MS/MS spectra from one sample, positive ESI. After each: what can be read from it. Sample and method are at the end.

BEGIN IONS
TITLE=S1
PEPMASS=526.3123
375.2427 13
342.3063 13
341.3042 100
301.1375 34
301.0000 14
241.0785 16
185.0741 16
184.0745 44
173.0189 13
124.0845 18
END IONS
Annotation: Tentatively the lipid LPS 18:0 (C24H48NO9P, [M+H]+). Elutes at 431 s.
Fragment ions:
341.3042: C21H41O3+
184.0745: C12H10NO+

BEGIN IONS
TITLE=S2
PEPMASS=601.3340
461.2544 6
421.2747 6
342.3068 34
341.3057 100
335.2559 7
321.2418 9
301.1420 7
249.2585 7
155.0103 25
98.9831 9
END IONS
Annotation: Likely the lipid LPI 18:0 (C27H53O12P, [M+H]+). Elutes at 436 s.
Fragment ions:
341.3057: C21H41O3+
321.2418: C20H33O3+
249.2585: C18H33+
155.0103: C3H8O5P+
98.9831: H4O4P+

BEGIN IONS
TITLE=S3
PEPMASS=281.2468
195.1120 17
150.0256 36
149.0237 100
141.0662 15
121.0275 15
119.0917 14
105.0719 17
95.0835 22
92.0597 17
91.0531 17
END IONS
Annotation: Best ion formula, uncertain: C18H33O2+. A better scan would help confirm this. Much of the strong signal is not assigned to this ion. Elutes at 431 s.

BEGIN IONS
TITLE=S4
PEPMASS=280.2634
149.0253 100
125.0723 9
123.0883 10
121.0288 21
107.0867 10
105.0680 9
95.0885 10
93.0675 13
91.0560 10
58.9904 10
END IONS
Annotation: Best ion formula, uncertain: C18H34NO+. Elutes at 479 s.

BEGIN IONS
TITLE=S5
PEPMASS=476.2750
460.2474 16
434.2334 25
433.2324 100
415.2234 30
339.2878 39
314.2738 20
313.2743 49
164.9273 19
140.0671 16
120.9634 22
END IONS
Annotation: Likely the lipid LPE 16:0 (C21H44NO7P, [M+Na]+). Elutes at 406 s.

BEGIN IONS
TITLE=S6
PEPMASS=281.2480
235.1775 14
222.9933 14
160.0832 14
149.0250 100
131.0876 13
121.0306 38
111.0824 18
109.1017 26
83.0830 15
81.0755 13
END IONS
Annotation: Best ion formula, uncertain: C18H33O2+. Much of the strong signal is not assigned to this ion. Elutes at 465 s.

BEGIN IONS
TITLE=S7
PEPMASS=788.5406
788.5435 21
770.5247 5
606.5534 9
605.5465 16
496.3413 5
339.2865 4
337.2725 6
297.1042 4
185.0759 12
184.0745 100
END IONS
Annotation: Ion C42H79NO10P+, likely [M+H]+ of C42H78NO10P; structure open. Elutes at 565 s.
Fragment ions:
788.5435: C42H79NO10P+ precursor
605.5465: C39H73O4+
496.3413: C24H51NO7P+
339.2865: C21H39O3+
337.2725: C21H37O3+

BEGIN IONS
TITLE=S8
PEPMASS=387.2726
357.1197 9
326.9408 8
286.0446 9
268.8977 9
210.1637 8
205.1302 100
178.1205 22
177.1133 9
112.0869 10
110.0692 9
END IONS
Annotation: Ion formula C20H36N4NaO2+; adduct and structure open. A better scan would help confirm this. Elutes at 244 s.
Fragment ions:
205.1302: C10H18N2NaO+
178.1205: C9H17NNaO+
112.0869: C5H10N3+
110.0692: C3H9N3Na+

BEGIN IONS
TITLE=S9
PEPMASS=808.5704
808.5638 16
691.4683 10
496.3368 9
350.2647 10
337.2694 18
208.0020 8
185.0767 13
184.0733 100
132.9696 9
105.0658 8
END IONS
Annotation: Ion C42H83NO11P+, likely [M+H]+ of C42H82NO11P; structure open. Elutes at 468 s.
Fragment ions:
808.5638: C42H83NO11P+ precursor
691.4683: C40H68O7P+
496.3368: C24H51NO7P+
184.0733: C5H15NO4P+
132.9696: C3H2O4P+
Ranked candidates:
CCCCCCCCCCCCCCCC(=O)OCC(COP(=O)([O-])OCC[N+](C)(C)C)OC(=O)CCCCCCCC1OOC(CCCCCCCC)O1 as [M+H]+: 0.30
CCCCCCCCCCCCCCCC(=O)OCC(COP(=O)(O)OCC[N+](C)(C)C)OC(=O)CCCCCCCC1OOOC1CCCCCCCC as [M]+: 0.28
not listed: 0.42

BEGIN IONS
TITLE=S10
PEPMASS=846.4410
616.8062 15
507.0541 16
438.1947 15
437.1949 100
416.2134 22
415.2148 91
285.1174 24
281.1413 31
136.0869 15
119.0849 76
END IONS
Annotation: Best ion formula, uncertain: C48H64NO12+. This ion alone may not settle the call. Elutes at 372 s.
Fragment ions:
507.0541: C25H15O12+
438.1947: C18H32NO11+
437.1949: C26H29O6+
416.2134: C16H34NO11+
415.2148: C17H35O11+
285.1174: C10H21O9+
281.1413: C18H19NO2+•
136.0869: C9H12O+•
119.0849: C9H11+

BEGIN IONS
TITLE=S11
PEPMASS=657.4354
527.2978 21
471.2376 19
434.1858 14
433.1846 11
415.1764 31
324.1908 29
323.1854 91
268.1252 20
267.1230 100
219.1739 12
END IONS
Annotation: [M+H]+ of C39H60O8; best candidate, uncertain: CC(C)(C)c1cc(CCC(=O)OCC(CO)(CO)COC(=O)CCc2cc(C(C)(C)C)c(O)c(C(C)(C)C)c2)cc(C(C)(C)C)c1O. Elutes at 516 s.
Fragment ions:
527.2978: C31H43O7+
471.2376: C27H35O7+
433.1846: C23H29O8+
415.1764: C23H27O7+
323.1854: C18H27O5+
267.1230: C14H19O5+
219.1739: C15H23O+
Ranked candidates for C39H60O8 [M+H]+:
CC(C)(C)c1cc(CCC(=O)OCC(CO)(CO)COC(=O)CCc2cc(C(C)(C)C)c(O)c(C(C)(C)C)c2)cc(C(C)(C)C)c1O: 0.63
CC(C)(C)c1cc(CCC(=O)OCC(C)(COC(=O)CCc2cc(C(C)(C)C)c(O)c(C(C)(C)C)c2)C(O)O)cc(C(C)(C)C)c1O: 0.07
not listed: 0.30

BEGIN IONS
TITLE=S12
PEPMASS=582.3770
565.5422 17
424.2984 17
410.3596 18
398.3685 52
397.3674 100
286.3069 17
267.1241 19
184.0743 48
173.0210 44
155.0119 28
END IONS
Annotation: Best ion formula, uncertain: C28H57NO9P+. Elutes at 533 s.
Fragment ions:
410.3596: C25H48NO3+
397.3674: C25H49O3+
267.1241: C14H19O5+
173.0210: C3H10O6P+

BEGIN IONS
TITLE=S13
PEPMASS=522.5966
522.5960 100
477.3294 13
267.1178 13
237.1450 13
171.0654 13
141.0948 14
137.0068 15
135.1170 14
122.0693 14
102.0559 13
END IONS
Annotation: Best ion formula, uncertain: C36H76N+. Much of the strong signal is not assigned to this ion. Elutes at 524 s.

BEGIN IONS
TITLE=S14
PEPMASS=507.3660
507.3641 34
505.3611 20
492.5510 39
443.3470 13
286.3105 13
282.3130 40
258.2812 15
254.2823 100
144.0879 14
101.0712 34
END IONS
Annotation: Mass differences fit CH2O2 + H2O to 443.3470. Small ions: 101.0712 C4H9N2O+. Elutes at 587 s.

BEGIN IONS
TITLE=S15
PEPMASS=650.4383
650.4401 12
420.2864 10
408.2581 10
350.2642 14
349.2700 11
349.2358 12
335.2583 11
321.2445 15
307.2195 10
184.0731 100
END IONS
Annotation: Likely the lipid PC 25:1;O (C33H64NO9P, [M+H]+). Elutes at 475 s.
Fragment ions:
650.4401: C33H65NO9P+ precursor
420.2864: C21H43NO5P+
349.2358: C21H33O4+
335.2583: C21H35O3+
184.0731: C5H15NO4P+

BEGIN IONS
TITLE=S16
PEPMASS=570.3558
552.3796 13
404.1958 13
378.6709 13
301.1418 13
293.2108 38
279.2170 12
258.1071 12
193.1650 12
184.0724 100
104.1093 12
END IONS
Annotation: Best ion formula, uncertain: C30H53NO7P+. Elutes at 415 s.
Fragment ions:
404.1958: C19H33O7P+•
293.2108: C18H29O3+
184.0724: C5H15NO4P+

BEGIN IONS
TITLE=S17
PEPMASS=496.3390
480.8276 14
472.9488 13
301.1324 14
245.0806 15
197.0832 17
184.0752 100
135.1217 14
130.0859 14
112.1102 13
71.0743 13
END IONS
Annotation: Best ion formula, uncertain: C24H51NO7P+. Elutes at 390 s.

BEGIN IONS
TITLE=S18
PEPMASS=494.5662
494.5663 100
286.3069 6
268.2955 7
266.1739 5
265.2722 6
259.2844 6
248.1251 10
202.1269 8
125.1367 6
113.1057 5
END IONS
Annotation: Best ion formula, uncertain: C34H72N+. Elutes at 533 s.

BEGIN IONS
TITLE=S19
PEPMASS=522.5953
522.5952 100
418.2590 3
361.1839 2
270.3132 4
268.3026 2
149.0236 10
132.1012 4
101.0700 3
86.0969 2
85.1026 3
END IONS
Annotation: Best ion formula, uncertain: C36H76N+. A better scan would help confirm this. Elutes at 592 s.

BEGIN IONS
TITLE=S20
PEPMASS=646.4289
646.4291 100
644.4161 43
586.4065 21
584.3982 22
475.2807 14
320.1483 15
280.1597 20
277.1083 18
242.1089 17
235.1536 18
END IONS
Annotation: Mass differences fit C2H4O2 to 586.4065. Elutes at 582 s.

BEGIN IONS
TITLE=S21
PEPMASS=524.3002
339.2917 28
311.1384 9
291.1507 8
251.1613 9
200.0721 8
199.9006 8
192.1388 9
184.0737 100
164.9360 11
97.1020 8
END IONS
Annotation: Best ion formula, uncertain: C24H47NO9P+. A better scan would help confirm this. Elutes at 405 s.
Fragment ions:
192.1388: C12H18NO+
184.0737: C5H15NO4P+
97.1020: C7H13+

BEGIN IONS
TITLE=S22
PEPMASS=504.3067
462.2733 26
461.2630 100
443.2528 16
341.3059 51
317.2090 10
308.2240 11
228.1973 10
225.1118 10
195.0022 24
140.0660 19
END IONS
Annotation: Likely the lipid LPE 18:0 (C23H48NO7P, [M+Na]+). Elutes at 440 s.
Fragment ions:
461.2630: C21H43NaO7P+ (loss of C2H5N)
443.2528: C21H41NaO6P+ (loss of C2H7NO)
341.3059: C21H41O3+
317.2090: C20H29O3+
225.1118: C12H17O4+
195.0022: C3H9NaO6P+

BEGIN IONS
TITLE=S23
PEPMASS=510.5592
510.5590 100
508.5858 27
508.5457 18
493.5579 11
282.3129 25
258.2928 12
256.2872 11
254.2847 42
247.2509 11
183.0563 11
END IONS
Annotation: Best ion formula, uncertain: C34H72NO+. The call may need more than this one scan. Elutes at 519 s.

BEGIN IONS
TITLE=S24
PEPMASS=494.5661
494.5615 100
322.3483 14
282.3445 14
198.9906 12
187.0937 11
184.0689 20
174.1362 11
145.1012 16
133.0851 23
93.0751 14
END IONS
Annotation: Best ion formula, uncertain: C34H72N+. Much of the strong signal is not assigned to this ion. Elutes at 509 s.

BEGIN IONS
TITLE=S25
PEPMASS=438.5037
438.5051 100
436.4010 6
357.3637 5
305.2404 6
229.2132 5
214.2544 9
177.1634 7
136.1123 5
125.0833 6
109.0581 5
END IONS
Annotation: Best ion formula, uncertain: C30H64N+. Elutes at 558 s.

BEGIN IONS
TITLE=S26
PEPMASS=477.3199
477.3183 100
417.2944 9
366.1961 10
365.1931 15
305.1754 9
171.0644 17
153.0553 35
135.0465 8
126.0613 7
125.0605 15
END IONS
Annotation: Small ions: 125.0605 C7H9O2+. Elutes at 585 s.

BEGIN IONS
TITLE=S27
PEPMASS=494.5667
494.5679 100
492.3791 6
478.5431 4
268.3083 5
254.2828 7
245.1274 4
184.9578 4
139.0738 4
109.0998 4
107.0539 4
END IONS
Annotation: Best ion formula, uncertain: C34H72N+. Elutes at 554 s.

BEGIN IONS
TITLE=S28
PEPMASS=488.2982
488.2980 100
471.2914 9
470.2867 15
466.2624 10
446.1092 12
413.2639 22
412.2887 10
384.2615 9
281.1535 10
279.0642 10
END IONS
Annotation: Ion formula C26H43NNaO6+; adduct and structure open. Elutes at 297 s.

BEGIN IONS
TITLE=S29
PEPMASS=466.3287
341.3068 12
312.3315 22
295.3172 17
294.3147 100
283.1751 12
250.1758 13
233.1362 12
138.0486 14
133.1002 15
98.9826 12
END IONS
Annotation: Tentatively the lipid LPE O-18:1 (C23H48NO6P, [M+H]+). Elutes at 457 s.

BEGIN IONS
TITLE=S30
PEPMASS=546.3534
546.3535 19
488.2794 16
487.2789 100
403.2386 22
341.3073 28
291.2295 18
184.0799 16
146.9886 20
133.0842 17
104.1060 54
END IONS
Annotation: Likely the lipid LPC 18:0 (C26H54NO7P, [M+Na]+). Elutes at 450 s.
Fragment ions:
546.3535: C26H54NNaO7P+ precursor
487.2789: C23H45NaO7P+ (loss of C3H9N)
104.1060: C5H14NO+

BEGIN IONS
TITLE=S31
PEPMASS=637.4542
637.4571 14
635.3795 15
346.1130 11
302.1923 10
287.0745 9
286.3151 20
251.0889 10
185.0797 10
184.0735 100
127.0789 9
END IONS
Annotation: Tentatively the lipid PC 24:1 (C32H62NO8P, [M+NH4]+). Elutes at 538 s.
Fragment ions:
637.4571: C32H66N2O8P+ precursor
184.0735: C5H15NO4P+

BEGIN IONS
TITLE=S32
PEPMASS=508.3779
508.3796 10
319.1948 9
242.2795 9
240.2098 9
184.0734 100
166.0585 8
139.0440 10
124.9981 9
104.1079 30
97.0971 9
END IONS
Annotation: Best ion formula, uncertain: C26H55NO6P+. Elutes at 428 s.
Fragment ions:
508.3796: C26H55NO6P+ precursor
184.0734: C5H15NO4P+
104.1079: C5H14NO+

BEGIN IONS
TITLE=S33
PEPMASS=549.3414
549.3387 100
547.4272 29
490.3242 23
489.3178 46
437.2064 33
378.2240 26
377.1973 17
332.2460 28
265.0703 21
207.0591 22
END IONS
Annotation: Best ion formula, uncertain: C29H50NaO8+. A better scan would help confirm this. Elutes at 541 s.

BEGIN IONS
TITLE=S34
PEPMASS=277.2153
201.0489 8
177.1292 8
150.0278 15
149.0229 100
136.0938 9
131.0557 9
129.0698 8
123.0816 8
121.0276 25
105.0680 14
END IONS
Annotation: Best ion formula, uncertain: C18H29O2+. A better scan would help confirm this. Much of the strong signal is not assigned to this ion. Elutes at 428 s.

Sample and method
Instrument: maXis
Study design: Pseudomonas aeruginosa strains were grown as cultures with or without bicarbonate, and the agar medium was sampled at positions through its depth and width (3D sectioning) for metabolomics. The design compares several strains (PAO1, PA14, and two cystic fibrosis isolates) with and without bicarbonate, along with medium controls.
Run details: run type: medium control
Dataset: Bicarbonate and Pseudomonas 3D
Accession: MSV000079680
